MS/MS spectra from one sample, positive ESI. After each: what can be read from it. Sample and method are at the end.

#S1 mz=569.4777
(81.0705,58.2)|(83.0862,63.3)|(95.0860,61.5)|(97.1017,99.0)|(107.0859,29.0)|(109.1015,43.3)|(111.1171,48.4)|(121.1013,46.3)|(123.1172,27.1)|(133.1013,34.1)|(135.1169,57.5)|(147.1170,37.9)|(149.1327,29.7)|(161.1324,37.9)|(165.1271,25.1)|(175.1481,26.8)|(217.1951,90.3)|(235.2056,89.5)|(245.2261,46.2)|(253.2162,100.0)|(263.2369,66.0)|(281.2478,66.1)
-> Candidate ion formulas, none certain: C34H65O6+ (score 0.89, explains 95%). If right, neutral C34H64O6, [M+H]+. If C34H65O6+: fragments: 281.2478 C18H33O2+, 263.2369 C18H31O+, 253.2162 C16H29O2+, 245.2261 C18H29+, 235.2056 C16H27O+, 217.1951 C16H25+, 175.1481 C13H19+, 165.1271 C11H17O+, 161.1324 C12H17+, 149.1327 C11H17+, 147.1170 C11H15+, 135.1169 C10H15+, 133.1013 C10H13+, 123.1172 C9H15+, 111.1171 C8H15+, 109.1015 C8H13+, 107.0859 C8H11+, 97.1017 C7H13+, 95.0860 C7H11+, 83.0862 C6H11+, 81.0705 C6H9+. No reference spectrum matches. tR 7.6 min.

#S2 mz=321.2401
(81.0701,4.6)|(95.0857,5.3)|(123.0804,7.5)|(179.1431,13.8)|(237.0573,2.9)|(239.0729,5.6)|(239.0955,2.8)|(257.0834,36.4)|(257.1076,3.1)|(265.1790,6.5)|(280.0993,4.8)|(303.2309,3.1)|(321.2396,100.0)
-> Composition C18H34NaO3+; not identified further. Another ion of the same compound would help confirm this. tR 6.3 min.

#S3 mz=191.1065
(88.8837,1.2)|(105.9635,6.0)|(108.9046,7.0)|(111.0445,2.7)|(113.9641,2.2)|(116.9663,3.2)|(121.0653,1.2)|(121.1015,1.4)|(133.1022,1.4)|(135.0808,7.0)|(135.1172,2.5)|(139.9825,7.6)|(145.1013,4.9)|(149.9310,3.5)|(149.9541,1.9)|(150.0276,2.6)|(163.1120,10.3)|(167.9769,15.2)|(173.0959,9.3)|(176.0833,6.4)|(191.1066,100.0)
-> Composition C12H15O2+; not identified further. tR 6.7 min.

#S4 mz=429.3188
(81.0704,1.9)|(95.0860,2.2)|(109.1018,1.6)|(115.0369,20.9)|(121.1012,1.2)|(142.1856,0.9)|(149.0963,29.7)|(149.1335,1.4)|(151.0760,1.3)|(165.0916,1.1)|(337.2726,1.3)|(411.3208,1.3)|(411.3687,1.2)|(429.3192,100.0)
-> C22H46NaO6+; most likely C22H46O6 as [M+Na]+. No structure assigned. Confidence 0.73. tR 6.5 min.
Peaks: 429.3192 C22H46NaO6+ (precursor) | 337.2726 C19H38NaO3+ | 151.0760 C9H11O2+ | 149.1335 C11H17+ | 149.0963 C10H13O+ | 115.0369 C3H8NaO3+ | 109.1018 C8H13+ | 95.0860 C7H11+ | 81.0704 C6H9+

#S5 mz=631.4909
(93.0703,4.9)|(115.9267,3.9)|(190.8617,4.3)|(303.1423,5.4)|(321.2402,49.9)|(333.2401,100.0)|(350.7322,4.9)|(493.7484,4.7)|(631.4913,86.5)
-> C37H68NaO6+; most likely C37H68O6 as [M+Na]+. No structure assigned. A better scan would help confirm this. Confidence 0.84. tR 8.4 min.
Peaks: 631.4913 C37H68NaO6+ (precursor) | 333.2401 C19H34NaO3+ | 321.2402 C18H34NaO3+ | 93.0703 C7H9+
Ranked candidates for C37H68O6 [M+Na]+: CCCCCCC(O)CC=CCCCCCCCC(=O)OCOC(=O)CCCCCCCC=CCC(O)CCCCCC 0.28 | CCCCCC=CCC(O)CCCCCCCCC(=O)OCOC(=O)CCCCCCCCC(O)CC=CCCCCC 0.05 | something else 0.67

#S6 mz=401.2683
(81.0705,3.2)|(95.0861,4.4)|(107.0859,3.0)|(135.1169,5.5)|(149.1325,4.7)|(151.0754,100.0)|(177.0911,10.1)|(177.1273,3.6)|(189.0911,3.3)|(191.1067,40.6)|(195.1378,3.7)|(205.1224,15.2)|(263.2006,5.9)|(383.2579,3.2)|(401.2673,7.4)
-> Tentatively 11'-carboxy-gamma-tocotrienol, CC(=CCCC1(C)CCc2cc(O)c(C)c(C)c2O1)CCC=C(C)CCC(=O)O (C25H36O4, [M+H]+). Likely class: Prenol lipids. Confidence 0.58. tR 6.6 min.
Peaks: 401.2673 C25H37O4+ (precursor) | 263.2006 C17H27O2+ | 205.1224 C13H17O2+ | 191.1067 C12H15O2+ | 177.0911 C11H13O2+ | 151.0754 C9H11O2+ | 149.1325 C11H17+ | 135.1169 C10H15+ | 95.0861 C7H11+
Ranked candidates for C25H36O4 [M+H]+: 11'-carboxy-gamma-tocotrienol, CC(=CCCC1(C)CCc2cc(O)c(C)c(C)c2O1)CCC=C(C)CCC(=O)O 0.58 | something else 0.42

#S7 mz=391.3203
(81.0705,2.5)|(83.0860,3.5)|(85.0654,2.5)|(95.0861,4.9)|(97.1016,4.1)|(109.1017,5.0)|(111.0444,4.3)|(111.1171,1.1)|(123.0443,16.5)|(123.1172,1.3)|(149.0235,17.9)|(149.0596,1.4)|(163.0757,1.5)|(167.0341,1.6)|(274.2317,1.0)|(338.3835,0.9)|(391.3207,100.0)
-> C25H43O3+; most likely C25H42O3 as [M+H]+. No structure assigned. Confidence 0.82. tR 7.5 min.
Peaks: 391.3207 C25H43O3+ (precursor) | 163.0757 C10H11O2+ | 149.0596 C9H9O2+ | 123.1172 C9H15+ | 123.0443 C7H7O2+ | 111.1171 C8H15+ | 111.0444 C6H7O2+ | 109.1017 C8H13+ | 97.1016 C7H13+ | 95.0861 C7H11+ | 85.0654 C5H9O+ | 83.0860 C6H11+ | 81.0705 C6H9+

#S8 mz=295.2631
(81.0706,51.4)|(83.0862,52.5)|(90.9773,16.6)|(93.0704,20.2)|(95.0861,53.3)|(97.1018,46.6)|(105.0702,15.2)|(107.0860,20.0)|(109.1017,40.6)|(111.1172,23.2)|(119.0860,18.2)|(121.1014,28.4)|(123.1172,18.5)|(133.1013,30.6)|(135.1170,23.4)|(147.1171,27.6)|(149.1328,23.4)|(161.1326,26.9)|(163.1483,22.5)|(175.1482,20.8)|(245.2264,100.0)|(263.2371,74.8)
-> A weak lead: FA 18:1;O methyl ester, C19H36O3, [M+H-H2O]+. Confidence 0.64. tR 8.3 min.
Peaks: 263.2371 C18H31O+ | 245.2264 C18H29+ | 163.1483 C12H19+ | 161.1326 C12H17+ | 149.1328 C11H17+ | 147.1171 C11H15+ | 135.1170 C10H15+ | 133.1013 C10H13+ | 123.1172 C9H15+ | 119.0860 C9H11+ | 111.1172 C8H15+ | 109.1017 C8H13+ | 107.0860 C8H11+ | 105.0702 C8H9+ | 97.1018 C7H13+ | 95.0861 C7H11+ | 93.0704 C7H9+ | 83.0862 C6H11+ | 81.0706 C6H9+

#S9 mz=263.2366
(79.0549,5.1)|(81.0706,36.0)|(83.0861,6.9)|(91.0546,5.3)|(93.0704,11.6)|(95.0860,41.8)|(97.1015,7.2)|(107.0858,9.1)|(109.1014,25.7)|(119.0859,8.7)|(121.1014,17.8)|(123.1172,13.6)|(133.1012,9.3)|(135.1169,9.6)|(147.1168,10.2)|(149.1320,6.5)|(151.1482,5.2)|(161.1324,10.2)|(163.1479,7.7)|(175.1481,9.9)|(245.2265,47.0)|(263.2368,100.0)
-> Composition C18H31O+; not identified further. Likely class: Fatty Acyls. Confidence 1.00. tR 7.5 min.
Peaks: 263.2368 C18H31O+ (precursor) | 245.2265 C18H29+ | 175.1481 C13H19+ | 163.1479 C12H19+ | 161.1324 C12H17+ | 151.1482 C11H19+ | 149.1320 C11H17+ | 147.1168 C11H15+ | 135.1169 C10H15+ | 133.1012 C10H13+ | 123.1172 C9H15+ | 119.0859 C9H11+ | 109.1014 C8H13+ | 107.0858 C8H11+ | 97.1015 C7H13+ | 95.0860 C7H11+ | 93.0704 C7H9+ | 91.0546 C7H7+ | 83.0861 C6H11+ | 81.0706 C6H9+ | 79.0549 C6H7+

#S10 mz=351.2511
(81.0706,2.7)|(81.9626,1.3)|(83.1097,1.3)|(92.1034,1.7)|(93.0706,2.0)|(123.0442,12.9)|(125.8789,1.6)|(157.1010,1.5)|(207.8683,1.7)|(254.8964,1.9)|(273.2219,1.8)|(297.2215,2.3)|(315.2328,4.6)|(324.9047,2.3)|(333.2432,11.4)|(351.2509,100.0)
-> Small ions: 123.0442 C7H7O2+, 81.0706 C6H9+. No confident formula. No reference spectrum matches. tR 6.3 min.

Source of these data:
Organism or sample type: Mus musculus
Acquired on: Q Exactive
Health: healthy
Material: feces
Extract: methanol-water (4:1)
Diet phase: returned to normal diet
Time: day 0
Method: C18 reverse phase, ESI positive, Q Exactive, microflow
Treatment: iron-deficient diet
Data set: 09182020 Mouse diet study microflow
Tags: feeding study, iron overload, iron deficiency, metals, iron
